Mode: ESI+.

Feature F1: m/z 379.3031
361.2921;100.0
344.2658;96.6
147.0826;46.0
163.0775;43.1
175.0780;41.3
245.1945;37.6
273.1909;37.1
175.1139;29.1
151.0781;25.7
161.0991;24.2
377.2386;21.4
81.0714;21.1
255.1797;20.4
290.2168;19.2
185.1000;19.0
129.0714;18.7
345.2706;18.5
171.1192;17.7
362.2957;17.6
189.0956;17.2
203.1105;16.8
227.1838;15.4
Mass differences fit H2O to 361.2921, H2O + NH3 to 344.2658. No formula scored well. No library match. Elutes at 4.8 min.

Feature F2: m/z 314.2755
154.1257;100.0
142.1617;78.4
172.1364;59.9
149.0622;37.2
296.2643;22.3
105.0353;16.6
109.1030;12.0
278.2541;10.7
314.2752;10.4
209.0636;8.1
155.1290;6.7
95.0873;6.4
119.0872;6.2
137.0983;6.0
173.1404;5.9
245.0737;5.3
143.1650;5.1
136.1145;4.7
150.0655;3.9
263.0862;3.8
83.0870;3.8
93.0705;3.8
Mass differences fit H2O to 296.2643, 2 H2O to 278.2541. No formula scored well. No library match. Elutes at 4.8 min.

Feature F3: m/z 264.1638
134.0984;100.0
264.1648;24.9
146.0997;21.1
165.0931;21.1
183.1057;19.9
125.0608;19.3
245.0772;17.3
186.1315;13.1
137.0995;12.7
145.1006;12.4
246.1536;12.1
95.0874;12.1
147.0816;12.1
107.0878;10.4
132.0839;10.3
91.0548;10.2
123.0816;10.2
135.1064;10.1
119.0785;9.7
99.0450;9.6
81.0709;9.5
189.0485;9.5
Mass differences fit H2O to 246.1536. Ranked ion formulas (unconfirmed): C12H26NO3S+ (50% of fragment height). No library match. Elutes at 4.9 min.

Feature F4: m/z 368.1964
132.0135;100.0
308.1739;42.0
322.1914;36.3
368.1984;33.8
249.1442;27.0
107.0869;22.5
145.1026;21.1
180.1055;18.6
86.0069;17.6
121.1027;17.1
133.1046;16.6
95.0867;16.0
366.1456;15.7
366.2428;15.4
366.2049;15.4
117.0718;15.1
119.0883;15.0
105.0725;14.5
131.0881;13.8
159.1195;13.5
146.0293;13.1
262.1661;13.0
Best ion formula, uncertain: C21H26N3O3+. Much of the strong signal is not assigned to this ion. Elutes at 4.9 min.

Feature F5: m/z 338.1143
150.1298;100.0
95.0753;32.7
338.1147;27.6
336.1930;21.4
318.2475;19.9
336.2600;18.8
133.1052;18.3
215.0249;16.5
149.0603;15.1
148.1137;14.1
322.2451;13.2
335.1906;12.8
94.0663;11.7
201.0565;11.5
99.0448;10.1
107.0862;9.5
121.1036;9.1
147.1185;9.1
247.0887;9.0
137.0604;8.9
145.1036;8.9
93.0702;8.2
Small ions: 107.0862 C8H11+, 99.0448 C5H7O2+, 93.0702 C7H9+. No formula scored well. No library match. Elutes at 4.9 min.

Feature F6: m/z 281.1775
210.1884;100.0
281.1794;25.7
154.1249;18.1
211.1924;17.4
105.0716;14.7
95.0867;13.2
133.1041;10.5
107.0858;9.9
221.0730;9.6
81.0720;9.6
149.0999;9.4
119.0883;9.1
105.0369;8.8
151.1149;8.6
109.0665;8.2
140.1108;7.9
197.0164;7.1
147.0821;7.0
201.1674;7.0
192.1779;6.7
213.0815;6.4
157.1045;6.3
Small ions: 107.0858 C8H11+. No formula scored well. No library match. Elutes at 5.0 min.

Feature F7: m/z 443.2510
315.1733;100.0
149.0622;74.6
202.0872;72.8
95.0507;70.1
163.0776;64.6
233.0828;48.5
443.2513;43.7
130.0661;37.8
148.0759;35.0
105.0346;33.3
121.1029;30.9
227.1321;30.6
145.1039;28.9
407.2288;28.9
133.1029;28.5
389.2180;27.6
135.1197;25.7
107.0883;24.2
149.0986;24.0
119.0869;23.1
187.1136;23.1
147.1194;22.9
Mass differences fit 2 H2O to 407.2288, 3 H2O to 389.2180. Small ions: 130.0661 C9H8N+. Commonly read as 130.0661 (indole methylene), though other structures fit. No formula scored well. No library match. Elutes at 5.1 min.

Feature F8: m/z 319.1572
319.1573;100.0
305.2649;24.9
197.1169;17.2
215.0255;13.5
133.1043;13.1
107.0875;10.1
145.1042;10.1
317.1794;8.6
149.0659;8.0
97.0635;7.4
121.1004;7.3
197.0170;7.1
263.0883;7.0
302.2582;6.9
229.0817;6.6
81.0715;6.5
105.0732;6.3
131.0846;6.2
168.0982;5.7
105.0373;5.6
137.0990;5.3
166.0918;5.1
No formula scored well. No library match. Elutes at 5.1 min.

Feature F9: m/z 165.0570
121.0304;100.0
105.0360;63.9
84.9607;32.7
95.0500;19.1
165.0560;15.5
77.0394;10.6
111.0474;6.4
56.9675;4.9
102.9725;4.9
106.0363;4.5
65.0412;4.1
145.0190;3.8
Mass differences fit C2H4O2 to 105.0360. Small ions: 95.0500 C6H7O+, 77.0394 C6H5+. No formula scored well. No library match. Elutes at 5.1 min.

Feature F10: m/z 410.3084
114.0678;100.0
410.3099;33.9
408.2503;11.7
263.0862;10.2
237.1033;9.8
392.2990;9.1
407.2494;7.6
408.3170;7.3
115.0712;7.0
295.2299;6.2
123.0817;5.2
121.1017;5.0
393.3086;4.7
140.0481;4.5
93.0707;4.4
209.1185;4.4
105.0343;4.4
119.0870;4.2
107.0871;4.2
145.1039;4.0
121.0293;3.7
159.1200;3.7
Ranked ion formulas (unconfirmed): C24H44NO2S+ (53% of fragment height). Top candidate: [M+H]+ of C24H43NO2S. Under C24H44NO2S+: peaks explained: 392.2990 C24H42NOS+, 121.1017 C9H13+, 105.0343 C7H5O+, 93.0707 C7H9+. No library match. Elutes at 5.1 min.

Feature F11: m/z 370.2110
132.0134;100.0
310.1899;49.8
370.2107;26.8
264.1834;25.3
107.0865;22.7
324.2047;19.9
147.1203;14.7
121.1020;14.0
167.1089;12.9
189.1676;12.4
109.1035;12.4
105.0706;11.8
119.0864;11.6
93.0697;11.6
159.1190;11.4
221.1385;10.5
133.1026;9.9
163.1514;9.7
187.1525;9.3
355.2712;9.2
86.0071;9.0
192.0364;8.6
Mass differences fit CH2O2 to 324.2047, C2H4O2 to 310.1899. Small ions: 121.1020 C9H13+, 119.0864 C9H11+, 107.0865 C8H11+, 105.0706 C8H9+, 93.0697 C7H9+. No formula scored well. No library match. Elutes at 5.2 min.

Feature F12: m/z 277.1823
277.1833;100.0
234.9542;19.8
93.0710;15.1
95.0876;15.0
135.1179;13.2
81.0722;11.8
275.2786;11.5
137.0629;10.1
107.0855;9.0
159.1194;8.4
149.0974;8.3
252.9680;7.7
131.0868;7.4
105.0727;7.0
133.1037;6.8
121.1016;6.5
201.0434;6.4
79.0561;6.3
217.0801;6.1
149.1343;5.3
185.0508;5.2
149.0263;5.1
Small ions: 121.1016 C9H13+. No formula scored well. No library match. Elutes at 5.2 min.

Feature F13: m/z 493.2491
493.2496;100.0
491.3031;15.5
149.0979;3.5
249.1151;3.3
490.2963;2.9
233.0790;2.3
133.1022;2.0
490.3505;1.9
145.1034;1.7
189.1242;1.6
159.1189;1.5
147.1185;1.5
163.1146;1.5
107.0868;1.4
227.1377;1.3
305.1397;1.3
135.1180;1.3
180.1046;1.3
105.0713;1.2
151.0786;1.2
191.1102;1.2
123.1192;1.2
Small ions: 133.1022 C10H13+. No formula scored well. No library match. Elutes at 5.3 min.

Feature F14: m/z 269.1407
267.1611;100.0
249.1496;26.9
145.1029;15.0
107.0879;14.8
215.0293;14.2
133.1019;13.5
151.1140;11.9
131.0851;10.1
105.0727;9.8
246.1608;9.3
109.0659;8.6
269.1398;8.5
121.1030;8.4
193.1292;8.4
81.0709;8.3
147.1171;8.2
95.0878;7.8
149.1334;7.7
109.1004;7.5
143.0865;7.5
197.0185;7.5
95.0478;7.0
Mass differences fit C6H10O5 to 107.0879. Small ions: 149.1334 C11H17+, 147.1171 C11H15+, 133.1019 C10H13+, 131.0851 C10H11+, 109.0659 C7H9O+, 81.0709 C6H9+. No formula scored well. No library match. Elutes at 5.3 min.

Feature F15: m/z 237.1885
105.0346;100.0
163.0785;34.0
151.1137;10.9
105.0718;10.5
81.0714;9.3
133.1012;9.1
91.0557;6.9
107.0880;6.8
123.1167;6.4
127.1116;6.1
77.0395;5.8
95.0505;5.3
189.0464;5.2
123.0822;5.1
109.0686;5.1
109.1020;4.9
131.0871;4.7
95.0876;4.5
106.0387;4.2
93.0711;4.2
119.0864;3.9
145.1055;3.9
No formula scored well. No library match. Elutes at 5.3 min.

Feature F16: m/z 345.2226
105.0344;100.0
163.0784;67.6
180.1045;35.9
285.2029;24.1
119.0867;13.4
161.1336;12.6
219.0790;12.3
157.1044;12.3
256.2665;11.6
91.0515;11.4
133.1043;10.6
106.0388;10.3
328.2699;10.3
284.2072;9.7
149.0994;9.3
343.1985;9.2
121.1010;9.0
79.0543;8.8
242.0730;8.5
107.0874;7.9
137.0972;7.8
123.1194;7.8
Small ions: 121.1010 C9H13+, 79.0543 C6H7+. No formula scored well. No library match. Elutes at 5.4 min.

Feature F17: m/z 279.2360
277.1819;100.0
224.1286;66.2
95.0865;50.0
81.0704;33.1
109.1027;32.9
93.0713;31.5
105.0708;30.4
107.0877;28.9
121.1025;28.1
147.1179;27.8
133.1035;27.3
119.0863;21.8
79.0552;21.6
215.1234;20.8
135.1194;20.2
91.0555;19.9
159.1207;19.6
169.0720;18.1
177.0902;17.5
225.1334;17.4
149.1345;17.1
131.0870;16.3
Small ions: 79.0552 C6H7+. No formula scored well. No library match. Elutes at 5.4 min.

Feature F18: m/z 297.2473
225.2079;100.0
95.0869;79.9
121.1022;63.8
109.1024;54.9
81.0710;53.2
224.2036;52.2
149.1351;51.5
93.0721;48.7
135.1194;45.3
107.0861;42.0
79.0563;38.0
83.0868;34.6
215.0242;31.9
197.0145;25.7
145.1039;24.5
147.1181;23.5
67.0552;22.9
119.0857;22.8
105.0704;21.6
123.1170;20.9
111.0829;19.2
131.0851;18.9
Small ions: 81.0710 C6H9+, 67.0552 C5H7+. No formula scored well. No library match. Elutes at 5.4 min.

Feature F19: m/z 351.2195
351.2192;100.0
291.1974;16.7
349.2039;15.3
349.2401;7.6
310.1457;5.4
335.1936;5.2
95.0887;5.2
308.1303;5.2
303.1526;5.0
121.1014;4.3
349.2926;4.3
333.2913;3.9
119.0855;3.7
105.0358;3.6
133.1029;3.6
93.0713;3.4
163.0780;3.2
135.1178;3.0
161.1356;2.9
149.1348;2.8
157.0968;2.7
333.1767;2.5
Composition C20H31O5+; not identified further. A better scan would help confirm this. Elutes at 5.5 min.

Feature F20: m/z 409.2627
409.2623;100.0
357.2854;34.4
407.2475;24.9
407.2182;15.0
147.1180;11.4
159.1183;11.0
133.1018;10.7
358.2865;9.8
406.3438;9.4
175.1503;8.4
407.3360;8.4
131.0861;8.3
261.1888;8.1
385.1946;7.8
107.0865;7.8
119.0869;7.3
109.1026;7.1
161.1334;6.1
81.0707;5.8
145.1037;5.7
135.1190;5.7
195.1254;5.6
Small ions: 161.1334 C12H17+, 133.1018 C10H13+, 131.0861 C10H11+, 107.0865 C8H11+, 81.0707 C6H9+. No formula scored well. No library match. Elutes at 5.5 min.

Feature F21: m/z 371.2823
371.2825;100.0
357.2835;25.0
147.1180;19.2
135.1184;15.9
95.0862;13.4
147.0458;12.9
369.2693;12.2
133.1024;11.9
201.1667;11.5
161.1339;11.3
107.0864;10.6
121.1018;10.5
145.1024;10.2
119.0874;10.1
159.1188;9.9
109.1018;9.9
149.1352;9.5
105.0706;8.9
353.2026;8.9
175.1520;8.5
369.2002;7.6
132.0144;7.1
Small ions: 121.1018 C9H13+, 109.1018 C8H13+, 107.0864 C8H11+, 105.0706 C8H9+, 95.0862 C7H11+. No formula scored well. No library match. Elutes at 5.5 min.

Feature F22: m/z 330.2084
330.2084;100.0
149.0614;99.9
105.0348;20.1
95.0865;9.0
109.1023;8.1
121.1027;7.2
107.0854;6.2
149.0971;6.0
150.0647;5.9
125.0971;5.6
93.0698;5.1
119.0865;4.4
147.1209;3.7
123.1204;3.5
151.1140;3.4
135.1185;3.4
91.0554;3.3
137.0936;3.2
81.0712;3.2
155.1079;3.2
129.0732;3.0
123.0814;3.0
Composition C20H28NO3+; not identified further. A better scan would help confirm this. Elutes at 5.5 min.

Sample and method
Source: Homo sapiens
Acquired on: impact
Extract: methanol-water (1:1)
Material: feces
Clinical group: healthy
Method: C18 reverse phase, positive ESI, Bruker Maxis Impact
Project: SEED Grants - - Fecal
